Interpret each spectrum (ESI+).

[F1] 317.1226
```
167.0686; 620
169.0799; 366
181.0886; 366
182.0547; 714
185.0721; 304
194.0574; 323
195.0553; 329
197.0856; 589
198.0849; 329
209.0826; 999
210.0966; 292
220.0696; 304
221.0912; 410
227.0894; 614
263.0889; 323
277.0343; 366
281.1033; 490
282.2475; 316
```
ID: Ion formula probably C14H21O8+. A better scan would help confirm this. Some main peaks are unassigned, so the spectrum may be mixed. RT 2.4 min.

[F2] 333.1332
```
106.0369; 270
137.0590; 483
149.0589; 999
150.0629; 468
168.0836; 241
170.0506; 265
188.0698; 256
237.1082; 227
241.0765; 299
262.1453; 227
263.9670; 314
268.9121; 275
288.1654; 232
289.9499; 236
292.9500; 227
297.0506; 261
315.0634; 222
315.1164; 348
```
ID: Ion formula probably C18H21O6+. A better scan would help confirm this. Some main peaks are unassigned, so the spectrum may be mixed. RT 2.4 min.

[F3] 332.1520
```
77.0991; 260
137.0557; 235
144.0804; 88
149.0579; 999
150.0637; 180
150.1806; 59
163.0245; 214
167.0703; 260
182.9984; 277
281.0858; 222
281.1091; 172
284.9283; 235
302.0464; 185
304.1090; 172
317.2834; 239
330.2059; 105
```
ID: Ion formula probably C18H22NO5+. A better scan would help confirm this. Some main peaks are unassigned, so the spectrum may be mixed. RT 2.4 min.

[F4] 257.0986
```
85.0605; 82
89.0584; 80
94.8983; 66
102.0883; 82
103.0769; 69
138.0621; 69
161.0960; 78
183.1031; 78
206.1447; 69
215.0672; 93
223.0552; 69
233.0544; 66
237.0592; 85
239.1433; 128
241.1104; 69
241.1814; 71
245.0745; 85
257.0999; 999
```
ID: Composition C10H18NaO6+; not identified further. This ion alone may not settle the call. RT 2.4 min.

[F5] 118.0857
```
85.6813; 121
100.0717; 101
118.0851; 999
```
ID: Composition C5H12NO2+; not identified further. A better scan would help confirm this. RT 2.4 min.

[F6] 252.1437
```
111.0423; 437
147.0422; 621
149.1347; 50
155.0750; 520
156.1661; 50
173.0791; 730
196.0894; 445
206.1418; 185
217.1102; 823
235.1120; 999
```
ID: Ion formula probably C10H22NO6+. This ion alone may not settle the call. Some main peaks are unassigned, so the spectrum may be mixed. RT 2.4 min.

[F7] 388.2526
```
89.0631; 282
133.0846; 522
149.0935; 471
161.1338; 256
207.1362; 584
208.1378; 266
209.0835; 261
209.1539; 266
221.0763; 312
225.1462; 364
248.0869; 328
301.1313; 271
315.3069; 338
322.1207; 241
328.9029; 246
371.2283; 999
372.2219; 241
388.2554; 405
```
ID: Ion formula probably C16H38NO9+. A better scan would help confirm this. RT 2.5 min.

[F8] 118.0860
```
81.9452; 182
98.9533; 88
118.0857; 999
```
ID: Ion formula probably C5H12NO2+. RT 2.5 min.

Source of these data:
Organism or sample type: Homo sapiens
Mass spectrometer: maXis
Method: C18 positive ESI, maXis Q-TOF
Material: skin swab, Armpit
Time: week 9
Treatment: personal products resumed
Clinical group: healthy
Data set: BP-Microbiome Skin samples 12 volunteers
